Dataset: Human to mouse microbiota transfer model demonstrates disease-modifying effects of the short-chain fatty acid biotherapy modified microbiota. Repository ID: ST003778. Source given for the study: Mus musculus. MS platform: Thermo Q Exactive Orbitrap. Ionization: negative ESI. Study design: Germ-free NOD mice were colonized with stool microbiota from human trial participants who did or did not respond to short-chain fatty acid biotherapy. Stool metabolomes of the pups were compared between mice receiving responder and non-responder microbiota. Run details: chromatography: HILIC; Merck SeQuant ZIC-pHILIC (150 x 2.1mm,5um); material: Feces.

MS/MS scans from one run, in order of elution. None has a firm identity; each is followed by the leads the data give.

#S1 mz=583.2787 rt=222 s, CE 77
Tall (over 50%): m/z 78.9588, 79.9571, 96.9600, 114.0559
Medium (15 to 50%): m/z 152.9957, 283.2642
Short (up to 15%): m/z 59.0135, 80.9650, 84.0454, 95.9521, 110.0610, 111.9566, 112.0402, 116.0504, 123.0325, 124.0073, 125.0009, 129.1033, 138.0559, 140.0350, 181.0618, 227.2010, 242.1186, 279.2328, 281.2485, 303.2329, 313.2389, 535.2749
Fragments with one fitting formula: 138.0559 C7H8NO2-, 116.0504 C8H6N-, 114.0559 C5H8NO2-, 112.0402 C5H6NO2-, 110.0610 C6H8NO-, 59.0135 C2H3O2-. The spectrum may be mixed.

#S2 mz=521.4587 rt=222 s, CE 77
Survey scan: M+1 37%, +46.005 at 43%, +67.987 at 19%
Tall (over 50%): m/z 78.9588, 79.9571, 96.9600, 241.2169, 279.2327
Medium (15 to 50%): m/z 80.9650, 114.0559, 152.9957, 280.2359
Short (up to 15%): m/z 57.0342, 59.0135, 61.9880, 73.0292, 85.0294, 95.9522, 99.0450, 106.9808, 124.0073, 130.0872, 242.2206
Ion formula probably C33H61O4-. Some main peaks are unassigned, so the spectrum may be mixed.

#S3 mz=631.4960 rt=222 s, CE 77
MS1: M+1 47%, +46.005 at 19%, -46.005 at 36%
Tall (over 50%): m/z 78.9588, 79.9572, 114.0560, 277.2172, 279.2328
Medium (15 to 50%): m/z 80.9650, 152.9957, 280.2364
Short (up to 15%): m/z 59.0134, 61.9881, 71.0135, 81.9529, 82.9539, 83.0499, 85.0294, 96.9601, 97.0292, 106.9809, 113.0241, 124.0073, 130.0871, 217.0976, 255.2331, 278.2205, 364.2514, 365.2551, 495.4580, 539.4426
Fragments with one fitting formula: 114.0560 C5H8NO2-, 59.0134 C2H3O2-.

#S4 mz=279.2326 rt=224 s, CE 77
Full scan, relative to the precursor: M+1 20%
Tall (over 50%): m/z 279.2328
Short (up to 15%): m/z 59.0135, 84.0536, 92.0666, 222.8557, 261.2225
Ion formula C18H31O2-; adduct and structure open.

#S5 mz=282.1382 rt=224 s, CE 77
Tall (over 50%): m/z 79.9571, 96.9599 [HO4S- loss of C11H23NO]
Medium (15 to 50%): m/z 92.0662, 95.9523, 282.1389 [precursor]
Short (up to 15%): m/z 92.0608, 111.0411, 133.9852, 139.0781, 144.8983
Ion formula probably C11H24NO5S-. The spectrum may be mixed.

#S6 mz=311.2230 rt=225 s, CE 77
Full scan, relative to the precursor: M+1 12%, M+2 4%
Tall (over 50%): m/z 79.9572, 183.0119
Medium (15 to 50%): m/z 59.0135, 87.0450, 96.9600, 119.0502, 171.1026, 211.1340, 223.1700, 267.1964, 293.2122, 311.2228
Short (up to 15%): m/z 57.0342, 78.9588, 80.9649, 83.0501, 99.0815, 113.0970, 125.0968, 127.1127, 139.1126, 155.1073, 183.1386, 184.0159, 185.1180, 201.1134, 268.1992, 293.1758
Likely formula C18H32O4 ([M-H]-, ion C18H31O4-).

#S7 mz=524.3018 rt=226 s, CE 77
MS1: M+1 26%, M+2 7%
Tall (over 50%): m/z 78.9588 [O3P-], 96.9600, 152.9957 [C3H6O5P-]
Medium (15 to 50%): m/z 79.9572
Short (up to 15%): m/z 73.0292 [C3H5O2-], 80.9650, 114.0560, 241.2171 [C15H29O2-], 281.2484 [C18H33O2-]
Tentatively the lipid LPS 18:0 (C24H48NO9P, [M-H]-).

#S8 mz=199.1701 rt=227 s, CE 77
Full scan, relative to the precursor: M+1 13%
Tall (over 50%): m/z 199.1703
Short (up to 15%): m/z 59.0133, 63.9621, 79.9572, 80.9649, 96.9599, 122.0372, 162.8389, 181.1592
Likely formula C12H24O2 ([M-H]-, ion C12H23O2-).

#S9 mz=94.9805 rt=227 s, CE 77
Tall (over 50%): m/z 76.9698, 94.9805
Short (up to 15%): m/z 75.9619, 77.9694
Likely inorganic or metal-containing ion. This scan alone may not settle the call.

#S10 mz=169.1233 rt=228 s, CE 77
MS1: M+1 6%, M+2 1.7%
Tall (over 50%): m/z 169.1232 [precursor]
Medium (15 to 50%): m/z 71.0135 [C3H3O2- loss of C7H14], 81.9529, 125.0975 [C8H13O- loss of C2H4O]
Short (up to 15%): m/z 57.0341 [C3H5O- loss of C7H12O], 58.8945, 59.0134 [C2H3O2- loss of C8H14], 59.9849, 69.0343 [C4H5O- loss of C6H12O], 71.0500 [C4H7O- loss of C6H10O], 79.9569, 85.0294 [C4H5O2- loss of C6H12], 96.9600, 99.0885, 123.0816 [C8H11O- loss of C2H6O], 126.0929, 126.1015, 127.0766 [C7H11O2- loss of C3H6], 155.1073 [C9H15O2- loss of CH2]
Likely formula C10H18O2 ([M-H]-, ion C10H17O2-).

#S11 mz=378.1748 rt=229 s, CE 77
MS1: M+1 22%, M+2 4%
Tall (over 50%): m/z 249.1316 [C15H21OS- loss of C5H7NO3]
Medium (15 to 50%): m/z 221.1004 [C13H17OS- loss of C7H11NO3], 249.0954 [C14H17O2S- loss of C6H11NO2], 250.1350
Short (up to 15%): m/z 78.9588, 79.9572, 80.9650 [HO3S-], 84.0453 [C4H6NO-], 96.9600 [HO4S-], 124.0073 [C2H6NO3S-], 190.0457, 222.1037, 234.0718, 250.0985
Likely formula C20H29NO4S ([M-H]-, ion C20H28NO4S-).

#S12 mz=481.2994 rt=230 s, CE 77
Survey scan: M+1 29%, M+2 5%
Tall (over 50%): m/z 78.9588, 96.9600 [HO4S-]
Medium (15 to 50%): m/z 79.9572, 152.9957
Short (up to 15%): m/z 124.0073, 283.2640 [C18H35O2- loss of C9H10O3S], 481.2971 [precursor]
Ion formula probably C27H45O5S-. The call may need more than this one scan.
Ranked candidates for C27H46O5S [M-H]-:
  larsucosterol, CC(CCCC(C)(C)O)C1CCC2C3CC=C4CC(OS(=O)(=O)O)CCC4(C)C3CCC12C, p=31%
  hydroxycholesterol 3-sulfate, CC(C)C(O)CCC(C)C1CCC2C3CC=C4CC(OS(=O)(=O)O)CCC4(C)C3CCC12C, p=4%
  CC(C)CCCC(C)C1CCC2C3CC4OC45CC(OS(=O)(=O)O)CCC5(C)C3CCC12C, p=4%
  hydroxycholesterol 24-sulfate, CC(C)C(CCC(C)C1CCC2C3CC=C4CC(O)CCC4(C)C3CCC12C)OS(=O)(=O)O, p=3%
  not listed, p=58%

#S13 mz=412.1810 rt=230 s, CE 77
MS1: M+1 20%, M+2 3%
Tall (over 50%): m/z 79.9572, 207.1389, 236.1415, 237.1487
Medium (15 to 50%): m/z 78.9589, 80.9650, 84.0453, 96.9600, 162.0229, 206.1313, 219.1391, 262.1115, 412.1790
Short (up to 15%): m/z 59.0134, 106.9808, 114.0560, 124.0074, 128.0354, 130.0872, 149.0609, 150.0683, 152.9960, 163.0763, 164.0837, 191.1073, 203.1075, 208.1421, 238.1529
Formula candidates: C20H30NO6S- (92% of fragment height). Fragments with one fitting formula: 130.0872 C6H12NO2-, 128.0354 C5H6NO3-, 114.0560 C5H8NO2-, 84.0453 C4H6NO-, 59.0134 C2H3O2-.

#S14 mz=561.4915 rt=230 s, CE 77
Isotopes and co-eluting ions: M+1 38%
Tall (over 50%): m/z 279.2328 [C18H31O2-], 281.2484 [C18H33O2-]
Medium (15 to 50%): m/z 79.9572, 280.2362
Short (up to 15%): m/z 59.0135, 78.9588, 80.9649, 96.9600, 114.0560, 282.2519
Ion formula probably C36H65O4-. Likely class: Fatty Acyls.

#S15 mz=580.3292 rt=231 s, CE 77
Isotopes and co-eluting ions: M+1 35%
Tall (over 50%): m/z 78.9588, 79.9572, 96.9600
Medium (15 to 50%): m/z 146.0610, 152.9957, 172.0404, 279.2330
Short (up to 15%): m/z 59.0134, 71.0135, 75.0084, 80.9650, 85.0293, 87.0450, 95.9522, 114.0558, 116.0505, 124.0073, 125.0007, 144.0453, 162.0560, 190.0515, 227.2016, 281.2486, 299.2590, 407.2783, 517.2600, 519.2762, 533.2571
Fragments with one fitting formula: 116.0505 C8H6N-, 114.0558 C5H8NO2-, 59.0134 C2H3O2-.
